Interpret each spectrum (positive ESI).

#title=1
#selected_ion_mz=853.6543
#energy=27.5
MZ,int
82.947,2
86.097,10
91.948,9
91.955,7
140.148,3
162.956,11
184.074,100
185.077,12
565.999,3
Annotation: Likely the lipid SM 42:1;O2 (C47H95N2O6P, [M+K]+). Another ion of the same compound would help confirm this. Confidence 0.81. The spectrum may be mixed. Elutes at 1012 s.
Peak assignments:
162.956 C2H5KO4P+
86.097 C5H12N+

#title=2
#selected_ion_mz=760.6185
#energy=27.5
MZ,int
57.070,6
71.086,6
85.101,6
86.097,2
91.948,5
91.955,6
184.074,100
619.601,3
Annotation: Likely the lipid PC O-35:1 (C43H86NO7P, [M+H]+). Confidence 0.89. The spectrum may be mixed. Elutes at 983 s.
Peak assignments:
184.074 C5H15NO4P+
85.101 C6H13+
71.086 C5H11+
57.070 C4H9+

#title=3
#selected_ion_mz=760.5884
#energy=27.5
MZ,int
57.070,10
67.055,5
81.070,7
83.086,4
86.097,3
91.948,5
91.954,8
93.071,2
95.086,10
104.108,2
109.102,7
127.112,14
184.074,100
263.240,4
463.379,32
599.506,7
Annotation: C42H83NO8P+; most likely C42H82NO8P as [M+H]+. No structure assigned. This scan alone may not settle the call. Confidence 0.88. The spectrum may be mixed. Elutes at 1026 s.
Peak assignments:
599.506 C39H67O4+
463.379 C29H51O4+
184.074 C5H15NO4P+
127.112 C8H15O+
109.102 C8H13+
95.086 C7H11+
83.086 C6H11+
81.070 C6H9+
67.055 C5H7+
57.070 C4H9+

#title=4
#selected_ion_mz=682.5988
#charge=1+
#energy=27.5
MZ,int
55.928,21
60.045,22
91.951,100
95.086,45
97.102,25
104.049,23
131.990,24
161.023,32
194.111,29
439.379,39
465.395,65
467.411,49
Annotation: Best ion formula, uncertain: C41H80NO6+. Confidence 0.74. Elutes at 1016 s.
Peak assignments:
467.411 C29H55O4+
465.395 C29H53O4+
439.379 C27H51O4+
161.023 C9H5O3+
97.102 C7H13+
95.086 C7H11+

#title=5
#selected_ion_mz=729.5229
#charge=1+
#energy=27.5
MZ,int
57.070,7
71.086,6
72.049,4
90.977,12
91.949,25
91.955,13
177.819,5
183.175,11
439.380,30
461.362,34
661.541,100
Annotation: By mass alone: 71.086 C5H11+, 57.070 C4H9+. Elutes at 982 s.

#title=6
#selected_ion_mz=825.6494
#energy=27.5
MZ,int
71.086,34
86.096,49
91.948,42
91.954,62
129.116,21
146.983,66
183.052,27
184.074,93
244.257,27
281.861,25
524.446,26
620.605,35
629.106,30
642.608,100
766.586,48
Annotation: A weak lead: PE O-42:5, C47H86NO7P, [M+NH4]+. Another ion of the same compound would help confirm this. Confidence 0.53. Elutes at 988 s.
Peak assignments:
524.446 C28H63NO5P+
184.074 C5H15NO4P+
86.096 C5H12N+
71.086 C5H11+

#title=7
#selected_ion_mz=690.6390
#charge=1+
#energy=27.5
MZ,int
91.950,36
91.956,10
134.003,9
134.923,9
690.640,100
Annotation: Reads as inorganic or metal-containing ion. Confidence 0.65. Elutes at 1032 s.

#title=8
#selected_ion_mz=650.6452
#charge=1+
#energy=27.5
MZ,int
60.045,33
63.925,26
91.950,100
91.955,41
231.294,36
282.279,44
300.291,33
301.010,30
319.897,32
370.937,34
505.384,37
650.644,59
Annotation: Best ion formula, uncertain: C42H84NO3+. Much of the strong signal is not assigned to this ion. Elutes at 977 s.

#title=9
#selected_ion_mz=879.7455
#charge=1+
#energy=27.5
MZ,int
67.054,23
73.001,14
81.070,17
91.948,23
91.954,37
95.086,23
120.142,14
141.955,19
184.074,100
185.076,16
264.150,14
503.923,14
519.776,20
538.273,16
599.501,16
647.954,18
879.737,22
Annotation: By mass alone: 95.086 C7H11+, 81.070 C6H9+, 67.054 C5H7+. Elutes at 1034 s.

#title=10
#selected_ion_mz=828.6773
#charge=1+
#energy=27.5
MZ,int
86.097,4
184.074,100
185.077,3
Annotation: C48H95NO7P+; most likely C48H94NO7P as [M+H]+. No structure assigned. Confidence 0.85. Elutes at 977 s.
Peak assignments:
184.074 C5H15NO4P+

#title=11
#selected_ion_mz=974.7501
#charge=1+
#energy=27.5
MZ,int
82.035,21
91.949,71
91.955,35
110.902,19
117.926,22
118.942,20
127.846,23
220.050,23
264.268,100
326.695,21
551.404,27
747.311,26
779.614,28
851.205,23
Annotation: C54H104NO13+; most likely C54H103NO13 as [M+H]+. No structure assigned. Much of the strong signal is not assigned to this ion. Elutes at 988 s.

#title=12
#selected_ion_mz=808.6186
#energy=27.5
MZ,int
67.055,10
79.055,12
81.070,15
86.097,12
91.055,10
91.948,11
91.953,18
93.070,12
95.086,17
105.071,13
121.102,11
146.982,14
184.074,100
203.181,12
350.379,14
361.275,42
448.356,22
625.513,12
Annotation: Likely the lipid PE O-42:5 (C47H86NO7P, [M+H]+). Confidence 0.89. Elutes at 982 s.
Peak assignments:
448.356 C24H51NO4P+
361.275 C23H37O3+
350.379 C24H48N+
203.181 C15H23+
184.074 C5H15NO4P+
121.102 C9H13+
105.071 C8H9+
95.086 C7H11+
93.070 C7H9+
91.055 C7H7+
86.097 C5H12N+
81.070 C6H9+
79.055 C6H7+
67.055 C5H7+

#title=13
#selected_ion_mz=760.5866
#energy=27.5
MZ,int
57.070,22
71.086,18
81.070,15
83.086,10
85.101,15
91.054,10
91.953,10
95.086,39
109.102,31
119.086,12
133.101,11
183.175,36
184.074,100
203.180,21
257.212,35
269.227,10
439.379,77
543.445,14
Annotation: Best ion formula, uncertain: C42H83NO8P+. Class: Glycerophospholipids. Confidence 0.58. The spectrum may be mixed. Elutes at 1048 s.
Peak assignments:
439.379 C27H51O4+
269.227 C20H29+
257.212 C15H29O3+
203.180 C15H23+
184.074 C5H15NO4P+
183.175 C12H23O+
133.101 C10H13+
119.086 C9H11+
109.102 C8H13+
95.086 C7H11+
91.054 C7H7+
85.101 C6H13+
83.086 C6H11+
81.070 C6H9+
71.086 C5H11+
57.070 C4H9+

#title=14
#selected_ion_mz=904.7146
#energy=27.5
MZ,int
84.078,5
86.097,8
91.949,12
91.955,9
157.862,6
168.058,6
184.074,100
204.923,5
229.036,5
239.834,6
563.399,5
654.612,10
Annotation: C54H99NO7P+; most likely C54H98NO7P as [M+H]+. No structure assigned. Confidence 0.86. Elutes at 1006 s.
Peak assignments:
184.074 C5H15NO4P+
86.097 C5H12N+

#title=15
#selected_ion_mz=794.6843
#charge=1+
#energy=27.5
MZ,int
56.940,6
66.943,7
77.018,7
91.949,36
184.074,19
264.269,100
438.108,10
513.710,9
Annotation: A weak lead: HexCer 42:1;O2, C48H93NO8, [M+H-H2O]+. Confidence 0.61. Elutes at 1007 s.
Peak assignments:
264.269 C18H34N+

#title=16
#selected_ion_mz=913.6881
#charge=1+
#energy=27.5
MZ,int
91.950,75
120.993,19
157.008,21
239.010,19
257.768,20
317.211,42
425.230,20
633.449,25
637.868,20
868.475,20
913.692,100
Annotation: Best ion formula, uncertain: C57H94NaO7+. This scan alone may not settle the call. Elutes at 988 s.

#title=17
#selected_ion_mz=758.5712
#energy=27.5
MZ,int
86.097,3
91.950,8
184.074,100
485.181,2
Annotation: C42H81NO8P+; most likely C42H80NO8P as [M+H]+. No structure assigned. Class: Glycerophospholipids. Confidence 0.74. Elutes at 1048 s.
Peak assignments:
184.074 C5H15NO4P+

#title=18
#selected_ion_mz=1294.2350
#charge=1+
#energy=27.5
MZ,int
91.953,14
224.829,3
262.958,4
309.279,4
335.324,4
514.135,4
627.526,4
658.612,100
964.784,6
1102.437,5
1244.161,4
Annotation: Best ion formula, uncertain: C82H162N2NaO6+. Another ion of the same compound would help confirm this. Much of the strong signal is not assigned to this ion. Elutes at 1045 s.

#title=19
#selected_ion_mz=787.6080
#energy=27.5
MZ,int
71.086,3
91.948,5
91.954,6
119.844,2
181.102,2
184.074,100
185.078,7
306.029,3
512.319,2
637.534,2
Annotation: The ion is C44H85NO8P+. What was isolated is the M+1 isotope of that ion. Confidence 0.93. Elutes at 1026 s.

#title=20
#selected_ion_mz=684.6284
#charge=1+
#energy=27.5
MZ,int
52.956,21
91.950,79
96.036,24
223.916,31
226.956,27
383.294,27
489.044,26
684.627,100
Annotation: Reads as inorganic or metal-containing ion. Confidence 0.65. Elutes at 1038 s.

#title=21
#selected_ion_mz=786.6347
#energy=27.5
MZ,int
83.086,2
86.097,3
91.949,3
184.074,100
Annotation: C45H89NO7P+; most likely C45H88NO7P as [M+H]+. No structure assigned. Confidence 0.90. The spectrum may be mixed. Elutes at 987 s.
Peak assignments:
184.074 C5H15NO4P+

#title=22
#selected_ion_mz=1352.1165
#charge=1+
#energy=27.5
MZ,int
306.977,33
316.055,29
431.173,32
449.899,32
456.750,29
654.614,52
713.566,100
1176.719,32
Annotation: Best ion formula, uncertain: C82H152NaO12+. Another ion of the same compound would help confirm this. Much of the strong signal is not assigned to this ion. Elutes at 1001 s.

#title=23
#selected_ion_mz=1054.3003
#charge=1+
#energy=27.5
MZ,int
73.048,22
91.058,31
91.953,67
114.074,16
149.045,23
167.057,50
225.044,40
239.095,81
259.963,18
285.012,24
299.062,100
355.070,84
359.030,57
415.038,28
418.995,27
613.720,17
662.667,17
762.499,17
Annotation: Reads as siloxane background ion. Confidence 0.95. Elutes at 1034 s.

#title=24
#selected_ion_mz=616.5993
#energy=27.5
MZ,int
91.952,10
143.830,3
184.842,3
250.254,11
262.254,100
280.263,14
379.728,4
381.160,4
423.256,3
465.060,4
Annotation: A weak lead: Cer 41:2;O2, C41H79NO3, [M+H-H2O]+. Confidence 0.55. Elutes at 977 s.
Peak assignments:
280.263 C18H34NO+
262.254 C18H32N+
250.254 C17H32N+

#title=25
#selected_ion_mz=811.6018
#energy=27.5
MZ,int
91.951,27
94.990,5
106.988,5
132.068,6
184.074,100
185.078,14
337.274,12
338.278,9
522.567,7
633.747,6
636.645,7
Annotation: Lipid PC 38:4 (C46H84NO8P, [M+H]+); chains and positions are not fixed. What was isolated is the M+1 isotope of that ion. Confidence 0.90. Elutes at 987 s.

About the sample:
Instrument: Thermo Q Exactive Orbitrap
Study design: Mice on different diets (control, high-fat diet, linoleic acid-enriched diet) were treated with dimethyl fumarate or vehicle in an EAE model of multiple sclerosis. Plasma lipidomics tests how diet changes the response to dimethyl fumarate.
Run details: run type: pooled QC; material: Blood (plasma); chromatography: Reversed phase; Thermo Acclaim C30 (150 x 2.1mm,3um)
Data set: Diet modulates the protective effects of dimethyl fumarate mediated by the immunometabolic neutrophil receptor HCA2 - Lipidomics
